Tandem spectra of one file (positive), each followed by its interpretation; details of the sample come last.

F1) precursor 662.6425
264.2678 : 26 (C18H34N+)
278.2855 : 14 (C19H36N+)
282.2796 : 4 (C18H36NO+)
429.3750 : 3
614.6254 : 4
626.6235 : 10 (C43H80NO+ (loss of 2 H2O))
644.6310 : 100 (C43H82NO2+ (loss of H2O))
662.6356 : 38
Annotation?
A weak lead: Cer 43:2;O2, C43H83NO3, [M+H]+. RT = 8.6 min

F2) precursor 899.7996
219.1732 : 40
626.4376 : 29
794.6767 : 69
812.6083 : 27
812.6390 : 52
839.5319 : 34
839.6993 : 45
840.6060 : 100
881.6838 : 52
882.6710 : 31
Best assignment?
Best ion formula, uncertain: C53H107N2O8+. RT = 8.4 min

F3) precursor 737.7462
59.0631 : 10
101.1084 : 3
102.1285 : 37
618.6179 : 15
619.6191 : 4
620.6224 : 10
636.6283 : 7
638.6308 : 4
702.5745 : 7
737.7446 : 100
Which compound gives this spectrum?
Small ions: 102.1285 C6H16N+, 101.1084 C5H13N2+. Tentative formulas, best first: C47H97N2O3+ (40% of fragment height). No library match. RT = 8.6 min

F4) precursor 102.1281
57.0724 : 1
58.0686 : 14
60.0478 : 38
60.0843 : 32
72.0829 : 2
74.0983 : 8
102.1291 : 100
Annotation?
Best ion formula, uncertain: C6H16N+. RT = 8.8 min

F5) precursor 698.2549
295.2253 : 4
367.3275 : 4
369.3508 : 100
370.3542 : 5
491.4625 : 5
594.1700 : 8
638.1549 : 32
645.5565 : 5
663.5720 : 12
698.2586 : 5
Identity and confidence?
Reads as siloxane background ion. This scan alone may not settle the call. RT = 8.6 min

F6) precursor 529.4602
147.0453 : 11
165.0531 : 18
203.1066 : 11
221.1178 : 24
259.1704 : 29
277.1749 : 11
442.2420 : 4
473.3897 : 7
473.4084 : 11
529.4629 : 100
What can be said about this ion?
Composition C35H61O3+; not identified further. This scan alone may not settle the call. RT = 8.4 min

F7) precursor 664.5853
264.2703 : 27 (C18H34N+)
337.2736 : 15 (C21H37O3+)
339.2893 : 24 (C21H39O3+)
365.3031 : 18 (C23H41O3+)
367.3195 : 15 (C23H43O3+)
628.6002 : 35
629.5492 : 95 (C41H73O4+ (loss of H2O + NH3))
646.6107 : 98
647.5578 : 19 (C41H75O5+ (loss of NH3))
664.5828 : 100 (C41H78NO5+ (precursor))
Identity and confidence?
Composition C41H78NO5+; not identified further. Likely class: Glycerolipids. RT = 8.2 min

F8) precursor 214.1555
85.0372 : 19
85.0462 : 19
113.0344 : 73 (C4H5N2O2+ (loss of C6H15N))
113.9512 : 11
127.0846 : 38
155.0824 : 47 (C7H11N2O2+ (loss of C3H9N))
172.1137 : 8
172.9827 : 8
197.1299 : 74 (C10H17N2O2+ (loss of NH3))
214.1550 : 100 (C10H20N3O2+ (precursor))
Identity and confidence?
Best ion formula, uncertain: C10H20N3O2+. This scan alone may not settle the call. RT = 8.6 min

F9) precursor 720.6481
100.1128 : 27 (C6H14N+)
184.0745 : 13
313.1452 : 10
369.3464 : 12
579.5330 : 100 (C37H71O4+ (loss of C8H15NO))
603.5902 : 29 (C44H75+ (loss of CH11NO5))
605.5547 : 8
629.6227 : 10 (C43H81O2+ (loss of C2H5NO3))
647.5986 : 9 (C42H79O4+ (loss of C3H7NO))
720.6486 : 97 (C45H86NO5+ (precursor))
What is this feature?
Best ion formula, uncertain: C45H86NO5+. This scan alone may not settle the call. RT = 8.1 min

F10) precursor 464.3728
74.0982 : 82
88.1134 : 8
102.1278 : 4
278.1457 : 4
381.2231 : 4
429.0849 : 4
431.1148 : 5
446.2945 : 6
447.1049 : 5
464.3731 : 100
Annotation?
Best ion formula, uncertain: C28H50NO4+. This scan alone may not settle the call. RT = 8.8 min

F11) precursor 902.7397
293.2102 : 13 (C18H29O3+)
575.5046 : 45 (C37H67O4+)
577.5203 : 12 (C37H69O4+)
603.4608 : 11 (C37H63O6+)
605.4755 : 42 (C37H65O6+)
629.4764 : 100 (C39H65O6+)
631.4852 : 10
719.6259 : 12
843.6224 : 100
885.7121 : 18
What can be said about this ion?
Best ion formula, uncertain: C55H100NO8+. RT = 8.7 min

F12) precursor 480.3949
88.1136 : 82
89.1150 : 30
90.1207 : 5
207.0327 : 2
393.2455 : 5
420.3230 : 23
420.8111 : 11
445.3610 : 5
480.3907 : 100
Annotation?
Best ion formula, uncertain: C29H52NO4+. What was isolated is the M+2 isotope of that ion. RT = 8.1 min

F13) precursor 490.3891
83.0868 : 6
100.1130 : 67 (C6H14N+)
149.0220 : 5
391.2896 : 5
407.1873 : 2
490.3903 : 100 (C30H52NO4+ (precursor))
What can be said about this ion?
Likely formula C30H51NO4 ([M+H]+, ion C30H52NO4+). RT = 8.0 min

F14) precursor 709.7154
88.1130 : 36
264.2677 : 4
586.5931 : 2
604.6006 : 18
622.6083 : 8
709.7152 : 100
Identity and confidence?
Small ions: 88.1130 C5H14N+. Tentative formulas, best first: C45H93N2O3+ (38% of fragment height). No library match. RT = 8.4 min

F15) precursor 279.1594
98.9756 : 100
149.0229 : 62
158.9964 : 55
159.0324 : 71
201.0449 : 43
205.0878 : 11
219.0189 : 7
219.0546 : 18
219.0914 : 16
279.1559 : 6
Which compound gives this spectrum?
Best ion formula, uncertain: C16H23O4+. Possibly formed in the source. Some main peaks are unassigned, so the spectrum may be mixed. RT = 8.1 min

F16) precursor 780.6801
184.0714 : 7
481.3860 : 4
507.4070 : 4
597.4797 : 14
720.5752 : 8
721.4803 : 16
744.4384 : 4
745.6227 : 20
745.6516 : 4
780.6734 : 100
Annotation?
No confident formula. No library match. RT = 8.5 min

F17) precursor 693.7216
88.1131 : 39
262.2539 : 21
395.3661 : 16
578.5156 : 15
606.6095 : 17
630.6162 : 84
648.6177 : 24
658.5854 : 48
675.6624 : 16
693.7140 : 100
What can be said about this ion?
Reads as inorganic or metal-containing ion. RT = 8.6 min

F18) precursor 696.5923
135.1171 : 3
161.1349 : 3
367.3290 : 5
369.3533 : 30 (C27H45+)
579.5358 : 13 (C37H71O4+ (loss of C8H7N))
581.5400 : 81
603.6027 : 3
661.5523 : 4 (C45H73O3+ (loss of H2O + NH3))
661.5748 : 9
696.5895 : 100 (C45H78NO4+ (precursor))
What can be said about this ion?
Best ion formula, uncertain: C45H78NO4+. RT = 8.0 min

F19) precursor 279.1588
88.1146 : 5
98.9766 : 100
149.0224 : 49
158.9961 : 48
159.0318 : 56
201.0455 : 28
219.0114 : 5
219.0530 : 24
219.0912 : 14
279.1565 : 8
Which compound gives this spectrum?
Reads as calcium adduct ion (CaC10H27N2O4+). RT = 8.5 min

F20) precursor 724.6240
59.0639 : 1
282.2753 : 1
293.2092 : 1
308.2946 : 1 (C20H38NO+)
369.3512 : 11 (C27H45+)
370.3555 : 2
371.3597 : 1
642.6180 : 1 (C43H80NO2+ (loss of C4H2O2))
707.4933 : 1
724.6210 : 100 (C47H82NO4+ (precursor))
Which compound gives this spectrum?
A weak lead: CE 20:3;O2, C47H78O4, [M+NH4]+. RT = 8.8 min

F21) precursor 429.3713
88.1135 : 3
149.0955 : 3 (C10H13O+)
163.1136 : 6
165.0911 : 37 (C10H13O2+)
177.0899 : 5 (C11H13O2+)
191.1052 : 3
205.1239 : 3
219.1277 : 4
233.1511 : 5
429.3735 : 100 (C29H49O2+ (precursor))
Identity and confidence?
Composition C29H49O2+; not identified further. This scan alone may not settle the call. RT = 8.7 min.
Candidates for C29H48O2 [M+H]+, with the chance of each: Cc1c(C)c2c(c(C)c1O)C=CC(C)(CCCC(C)CCCC(C)CCCC(C)C)O2: 0.24; C=C(C)C(CCC(C)CCCC(C)C)CCC1(C)CCc2c(C)c(O)c(C)c(C)c2O1: 0.04; other: 0.72

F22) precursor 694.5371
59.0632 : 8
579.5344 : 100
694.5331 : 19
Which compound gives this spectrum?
Composition C37H77NO8P+; not identified further. This scan alone may not settle the call. RT = 8.6 min

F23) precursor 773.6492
184.0737 : 4 (C5H15NO4P+)
264.2693 : 4 (C18H34N+)
614.6218 : 20 (C42H80NO+ (loss of C2H10NO5P))
632.6332 : 74 (C42H82NO2+ (loss of C2H8NO4P))
712.5984 : 3
755.6412 : 10 (C44H88N2O5P+ (loss of H2O))
773.6492 : 100 (C44H90N2O6P+ (precursor))
Which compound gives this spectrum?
A weak lead: PE-Cer 42:1;O2, C44H89N2O6P, [M+H]+. RT = 8.3 min

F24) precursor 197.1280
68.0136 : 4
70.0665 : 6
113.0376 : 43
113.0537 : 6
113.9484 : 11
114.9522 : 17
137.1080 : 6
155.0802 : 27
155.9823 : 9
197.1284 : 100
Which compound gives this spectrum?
Composition C10H17N2O2+; not identified further. This scan alone may not settle the call. RT = 8.5 min

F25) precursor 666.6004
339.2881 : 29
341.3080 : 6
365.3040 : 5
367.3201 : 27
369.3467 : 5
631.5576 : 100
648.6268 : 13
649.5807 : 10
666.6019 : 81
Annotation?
Composition C41H80NO5+; not identified further. RT = 8.5 min

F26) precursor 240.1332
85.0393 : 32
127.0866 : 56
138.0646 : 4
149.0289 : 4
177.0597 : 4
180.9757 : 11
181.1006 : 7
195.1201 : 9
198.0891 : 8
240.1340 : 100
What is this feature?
Small ions: 85.0393 C3H5N2O+. Tentative formulas, best first: C11H18N3O3+ (43% of fragment height). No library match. RT = 8.5 min

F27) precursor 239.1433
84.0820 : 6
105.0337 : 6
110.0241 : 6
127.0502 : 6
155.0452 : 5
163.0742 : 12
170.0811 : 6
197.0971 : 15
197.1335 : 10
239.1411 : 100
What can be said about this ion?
Mass differences fit C2H2O to 197.1335, C3H6 to 197.0971. No confident formula. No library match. RT = 8.7 min

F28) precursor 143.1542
59.0633 : 10
60.0474 : 1
84.0816 : 6 (C5H10N+ (loss of C3H9N))
101.1083 : 10 (C5H13N2+ (loss of C3H6))
102.0902 : 1
143.1544 : 100 (C8H19N2+ (precursor))
What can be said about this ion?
Likely formula C8H18N2 ([M+H]+, ion C8H19N2+). Likely class: Organonitrogen compounds. RT = 8.7 min.
Candidates for C8H18N2 [M+H]+, with the chance of each: N,N'-di(propan-2-yl)ethene-1,2-diamine, CC(C)NC=CNC(C)C: 0.06; N,N'-di(propan-2-yl)ethanimidamide, CC(=NC(C)C)NC(C)C: 0.06; other: 0.88

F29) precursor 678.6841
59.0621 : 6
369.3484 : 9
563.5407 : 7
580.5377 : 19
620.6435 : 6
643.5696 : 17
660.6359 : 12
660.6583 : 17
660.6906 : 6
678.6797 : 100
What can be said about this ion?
Reads as inorganic or metal-containing ion. This scan alone may not settle the call. RT = 8.8 min

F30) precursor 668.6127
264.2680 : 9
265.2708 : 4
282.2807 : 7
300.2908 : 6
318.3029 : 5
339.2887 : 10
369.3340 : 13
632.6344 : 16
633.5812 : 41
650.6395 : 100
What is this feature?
Best ion formula, uncertain: C41H82NO5+. This scan alone may not settle the call. RT = 8.6 min

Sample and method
Run type: pooled QC
Method: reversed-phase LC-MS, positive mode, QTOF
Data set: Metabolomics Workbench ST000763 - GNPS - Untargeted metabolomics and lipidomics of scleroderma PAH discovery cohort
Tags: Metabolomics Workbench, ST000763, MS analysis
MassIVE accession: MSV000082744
